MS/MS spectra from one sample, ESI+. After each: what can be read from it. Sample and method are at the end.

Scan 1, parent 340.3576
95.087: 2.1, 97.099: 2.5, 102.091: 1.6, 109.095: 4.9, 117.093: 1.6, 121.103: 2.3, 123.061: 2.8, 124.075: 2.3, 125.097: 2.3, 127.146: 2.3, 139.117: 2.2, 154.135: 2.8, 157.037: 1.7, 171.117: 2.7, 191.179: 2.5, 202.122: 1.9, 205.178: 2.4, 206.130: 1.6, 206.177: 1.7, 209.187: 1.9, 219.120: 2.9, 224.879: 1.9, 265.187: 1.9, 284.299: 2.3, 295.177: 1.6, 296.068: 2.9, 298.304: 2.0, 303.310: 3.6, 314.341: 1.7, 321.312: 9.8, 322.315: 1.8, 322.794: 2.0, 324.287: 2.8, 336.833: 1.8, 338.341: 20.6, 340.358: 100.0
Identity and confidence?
Ion formula probably C22H46NO+. It comes off at 535 s.

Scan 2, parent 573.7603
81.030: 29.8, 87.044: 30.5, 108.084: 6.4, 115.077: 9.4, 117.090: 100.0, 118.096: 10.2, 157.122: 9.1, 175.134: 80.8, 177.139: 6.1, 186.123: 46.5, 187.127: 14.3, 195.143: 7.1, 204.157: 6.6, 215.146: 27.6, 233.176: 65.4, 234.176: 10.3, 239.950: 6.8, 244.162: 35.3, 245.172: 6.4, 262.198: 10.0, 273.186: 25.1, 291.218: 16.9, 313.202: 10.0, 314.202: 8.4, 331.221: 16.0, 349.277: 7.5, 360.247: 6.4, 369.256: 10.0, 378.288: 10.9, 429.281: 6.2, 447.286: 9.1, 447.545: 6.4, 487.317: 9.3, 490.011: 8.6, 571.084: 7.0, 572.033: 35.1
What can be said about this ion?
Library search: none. Formula: undetermined. By mass alone: 157.122 C9H17O2+, 87.044 C4H7O2+. It comes off at 536 s.

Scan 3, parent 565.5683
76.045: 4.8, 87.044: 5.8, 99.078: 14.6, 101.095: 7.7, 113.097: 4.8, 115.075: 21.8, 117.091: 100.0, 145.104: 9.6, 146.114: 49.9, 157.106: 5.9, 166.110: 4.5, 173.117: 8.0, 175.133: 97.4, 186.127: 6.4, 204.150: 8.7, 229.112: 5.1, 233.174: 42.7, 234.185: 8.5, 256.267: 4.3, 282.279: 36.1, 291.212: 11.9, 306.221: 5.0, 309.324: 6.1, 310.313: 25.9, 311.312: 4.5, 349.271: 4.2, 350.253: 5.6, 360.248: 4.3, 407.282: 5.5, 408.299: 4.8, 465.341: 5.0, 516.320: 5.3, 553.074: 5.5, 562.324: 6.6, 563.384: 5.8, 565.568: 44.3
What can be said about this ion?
Ion formula probably C36H73N2O2+. A better scan would help confirm this. It comes off at 536 s.

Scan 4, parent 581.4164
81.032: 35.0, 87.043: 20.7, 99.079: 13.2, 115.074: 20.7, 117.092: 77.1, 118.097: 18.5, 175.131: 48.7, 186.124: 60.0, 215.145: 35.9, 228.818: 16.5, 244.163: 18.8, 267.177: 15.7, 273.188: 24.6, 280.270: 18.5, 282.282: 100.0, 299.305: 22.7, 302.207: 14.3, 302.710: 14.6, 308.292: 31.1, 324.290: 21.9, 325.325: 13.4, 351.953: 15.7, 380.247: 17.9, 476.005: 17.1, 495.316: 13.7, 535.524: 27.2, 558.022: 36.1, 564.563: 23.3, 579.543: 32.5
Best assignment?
Ion formula probably C35H58NaO5+. This ion alone may not settle the call. Much of the strong signal is not assigned to this ion. It comes off at 538 s.

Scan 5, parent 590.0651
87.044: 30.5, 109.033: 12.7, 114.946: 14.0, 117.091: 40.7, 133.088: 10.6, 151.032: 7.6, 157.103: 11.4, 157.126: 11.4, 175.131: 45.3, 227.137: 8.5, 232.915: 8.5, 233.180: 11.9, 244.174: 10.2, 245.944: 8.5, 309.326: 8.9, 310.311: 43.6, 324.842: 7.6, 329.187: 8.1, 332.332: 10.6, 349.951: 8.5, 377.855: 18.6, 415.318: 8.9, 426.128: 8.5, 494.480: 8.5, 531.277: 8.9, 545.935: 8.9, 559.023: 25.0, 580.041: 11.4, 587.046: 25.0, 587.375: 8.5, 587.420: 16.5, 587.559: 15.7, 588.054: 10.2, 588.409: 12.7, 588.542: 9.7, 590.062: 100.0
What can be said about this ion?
Reads as inorganic or metal-containing ion. A better scan would help confirm this. Confidence 0.78. It comes off at 540 s.

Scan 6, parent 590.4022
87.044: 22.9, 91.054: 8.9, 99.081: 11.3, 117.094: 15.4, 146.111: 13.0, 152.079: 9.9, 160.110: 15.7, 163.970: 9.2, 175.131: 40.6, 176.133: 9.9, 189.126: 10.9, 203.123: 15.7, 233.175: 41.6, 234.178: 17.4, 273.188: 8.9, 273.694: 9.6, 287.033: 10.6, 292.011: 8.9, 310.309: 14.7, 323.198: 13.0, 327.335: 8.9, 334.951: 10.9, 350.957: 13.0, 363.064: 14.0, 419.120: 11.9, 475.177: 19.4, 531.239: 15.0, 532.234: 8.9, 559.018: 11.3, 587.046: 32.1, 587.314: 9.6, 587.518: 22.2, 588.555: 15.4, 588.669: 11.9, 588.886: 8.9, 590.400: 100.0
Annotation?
Ion formula probably C32H57NNaO7+. This ion alone may not settle the call. It comes off at 542 s.

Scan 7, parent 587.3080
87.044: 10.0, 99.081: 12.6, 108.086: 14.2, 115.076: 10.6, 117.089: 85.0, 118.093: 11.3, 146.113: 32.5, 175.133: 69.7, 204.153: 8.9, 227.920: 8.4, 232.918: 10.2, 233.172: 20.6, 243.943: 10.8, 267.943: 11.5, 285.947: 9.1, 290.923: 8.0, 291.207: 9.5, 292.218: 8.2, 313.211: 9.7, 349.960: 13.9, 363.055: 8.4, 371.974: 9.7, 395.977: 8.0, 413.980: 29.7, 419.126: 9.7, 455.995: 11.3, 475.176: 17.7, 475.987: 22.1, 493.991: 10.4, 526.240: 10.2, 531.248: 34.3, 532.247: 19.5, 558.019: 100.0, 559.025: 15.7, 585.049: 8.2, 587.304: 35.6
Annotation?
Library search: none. Formula: undetermined. By mass alone: 115.076 C6H11O2+, 99.081 C6H11O+, 87.044 C4H7O2+. It comes off at 544 s.

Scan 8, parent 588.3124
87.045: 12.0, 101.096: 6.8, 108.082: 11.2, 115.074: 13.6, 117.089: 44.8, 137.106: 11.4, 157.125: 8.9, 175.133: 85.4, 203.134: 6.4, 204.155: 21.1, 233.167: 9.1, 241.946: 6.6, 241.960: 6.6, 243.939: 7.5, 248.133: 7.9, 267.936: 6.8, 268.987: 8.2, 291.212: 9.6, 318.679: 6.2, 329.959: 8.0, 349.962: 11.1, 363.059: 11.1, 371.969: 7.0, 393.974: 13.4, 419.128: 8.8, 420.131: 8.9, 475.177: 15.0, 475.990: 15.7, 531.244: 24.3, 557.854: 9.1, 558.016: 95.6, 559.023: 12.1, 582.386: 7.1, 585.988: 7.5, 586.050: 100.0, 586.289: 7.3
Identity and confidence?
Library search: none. Formula: undetermined. By mass alone: 101.096 C6H13O+, 87.045 C4H7O2+. It comes off at 544 s.

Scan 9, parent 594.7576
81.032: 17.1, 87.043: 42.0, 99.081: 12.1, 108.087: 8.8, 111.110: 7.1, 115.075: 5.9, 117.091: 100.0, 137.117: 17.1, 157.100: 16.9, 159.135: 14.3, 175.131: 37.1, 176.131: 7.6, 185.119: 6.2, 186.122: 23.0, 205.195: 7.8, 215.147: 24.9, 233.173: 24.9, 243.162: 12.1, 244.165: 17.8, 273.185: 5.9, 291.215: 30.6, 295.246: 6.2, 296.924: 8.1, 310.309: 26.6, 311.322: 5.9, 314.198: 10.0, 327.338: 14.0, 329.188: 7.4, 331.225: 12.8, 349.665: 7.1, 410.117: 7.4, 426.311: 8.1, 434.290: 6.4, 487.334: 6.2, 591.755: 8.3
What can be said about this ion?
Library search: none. Formula: undetermined. By mass alone: 157.100 C12H13+, 117.091 C6H13O2+, 115.075 C6H11O2+, 99.081 C6H11O+, 87.043 C4H7O2+. It comes off at 545 s.

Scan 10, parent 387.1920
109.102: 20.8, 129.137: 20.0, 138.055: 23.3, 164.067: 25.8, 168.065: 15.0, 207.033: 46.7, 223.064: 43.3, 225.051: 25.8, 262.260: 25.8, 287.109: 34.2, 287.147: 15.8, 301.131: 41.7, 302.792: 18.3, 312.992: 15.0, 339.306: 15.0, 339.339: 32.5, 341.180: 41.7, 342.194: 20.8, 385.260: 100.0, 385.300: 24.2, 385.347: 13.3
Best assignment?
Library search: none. Formula: undetermined. By mass alone: 168.065 C8H10NO3+, 129.137 C7H17N2+, 109.102 C8H13+. It comes off at 545 s.

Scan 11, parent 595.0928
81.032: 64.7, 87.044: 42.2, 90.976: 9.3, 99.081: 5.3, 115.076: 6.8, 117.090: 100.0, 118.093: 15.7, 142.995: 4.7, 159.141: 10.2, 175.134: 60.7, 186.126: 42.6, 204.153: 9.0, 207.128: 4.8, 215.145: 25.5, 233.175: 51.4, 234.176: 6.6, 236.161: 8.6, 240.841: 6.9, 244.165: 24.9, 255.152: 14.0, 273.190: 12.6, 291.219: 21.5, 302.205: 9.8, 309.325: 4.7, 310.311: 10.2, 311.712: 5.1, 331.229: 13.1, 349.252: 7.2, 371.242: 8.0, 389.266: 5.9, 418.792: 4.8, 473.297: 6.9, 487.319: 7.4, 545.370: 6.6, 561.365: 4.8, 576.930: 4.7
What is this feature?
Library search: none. Formula: undetermined. By mass alone: 99.081 C6H11O+, 87.044 C4H7O2+. It comes off at 545 s.

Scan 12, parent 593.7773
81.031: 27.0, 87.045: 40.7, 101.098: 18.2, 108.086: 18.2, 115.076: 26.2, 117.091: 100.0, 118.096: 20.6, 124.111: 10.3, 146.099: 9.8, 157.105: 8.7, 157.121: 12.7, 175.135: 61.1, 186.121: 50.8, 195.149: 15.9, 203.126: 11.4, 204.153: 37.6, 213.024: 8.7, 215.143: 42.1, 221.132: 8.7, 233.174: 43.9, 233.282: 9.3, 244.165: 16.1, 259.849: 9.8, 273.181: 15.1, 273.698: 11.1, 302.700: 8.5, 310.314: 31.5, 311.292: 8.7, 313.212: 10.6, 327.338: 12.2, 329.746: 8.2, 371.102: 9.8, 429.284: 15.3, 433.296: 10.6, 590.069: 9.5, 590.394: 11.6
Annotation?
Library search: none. Formula: undetermined. By mass alone: 117.091 C6H13O2+, 115.076 C6H11O2+, 87.045 C4H7O2+. It comes off at 546 s.

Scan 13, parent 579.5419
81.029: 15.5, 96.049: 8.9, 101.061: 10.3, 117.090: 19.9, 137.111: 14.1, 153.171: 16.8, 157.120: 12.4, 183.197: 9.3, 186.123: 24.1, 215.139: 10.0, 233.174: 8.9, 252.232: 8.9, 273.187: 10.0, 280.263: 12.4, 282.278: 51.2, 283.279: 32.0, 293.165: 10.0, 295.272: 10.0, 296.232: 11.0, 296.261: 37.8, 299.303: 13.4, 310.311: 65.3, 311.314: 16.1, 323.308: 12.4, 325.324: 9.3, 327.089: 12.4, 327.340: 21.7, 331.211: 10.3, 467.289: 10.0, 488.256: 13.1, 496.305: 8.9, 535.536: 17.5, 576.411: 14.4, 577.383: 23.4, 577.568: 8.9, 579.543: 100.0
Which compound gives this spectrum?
Ion formula probably C36H71N2O3+. A better scan would help confirm this. It comes off at 546 s.

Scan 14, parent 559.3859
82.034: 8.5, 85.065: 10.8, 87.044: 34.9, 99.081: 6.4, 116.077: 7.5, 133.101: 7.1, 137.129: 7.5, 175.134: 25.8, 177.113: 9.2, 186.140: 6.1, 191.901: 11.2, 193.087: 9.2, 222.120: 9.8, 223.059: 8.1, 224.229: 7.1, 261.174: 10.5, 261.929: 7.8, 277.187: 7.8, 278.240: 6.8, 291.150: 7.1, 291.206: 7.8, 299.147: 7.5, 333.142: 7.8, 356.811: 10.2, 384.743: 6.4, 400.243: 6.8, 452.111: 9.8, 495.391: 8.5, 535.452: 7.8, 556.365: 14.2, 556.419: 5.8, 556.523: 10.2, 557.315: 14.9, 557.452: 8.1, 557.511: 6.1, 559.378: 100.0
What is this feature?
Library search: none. Formula: undetermined. By mass alone: 133.101 C10H13+, 99.081 C6H11O+, 87.044 C4H7O2+. It comes off at 550 s.

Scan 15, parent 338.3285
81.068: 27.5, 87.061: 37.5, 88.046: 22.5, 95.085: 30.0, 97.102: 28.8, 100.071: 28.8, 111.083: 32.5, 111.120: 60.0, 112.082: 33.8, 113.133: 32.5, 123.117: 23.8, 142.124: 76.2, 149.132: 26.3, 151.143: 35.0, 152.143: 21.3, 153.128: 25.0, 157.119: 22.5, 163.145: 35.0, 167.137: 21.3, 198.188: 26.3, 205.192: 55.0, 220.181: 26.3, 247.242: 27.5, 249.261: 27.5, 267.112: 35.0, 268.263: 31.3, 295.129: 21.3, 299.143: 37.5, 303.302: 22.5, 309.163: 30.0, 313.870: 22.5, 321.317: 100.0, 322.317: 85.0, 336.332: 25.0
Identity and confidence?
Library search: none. Formula: undetermined. By mass alone: 123.117 C9H15+, 113.133 C8H17+, 97.102 C7H13+, 95.085 C7H11+. It comes off at 551 s.

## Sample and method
Acquired on: maXis
Study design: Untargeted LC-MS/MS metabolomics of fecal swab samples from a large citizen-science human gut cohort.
Run type: blank
Data set: AmericanGut3K dataset
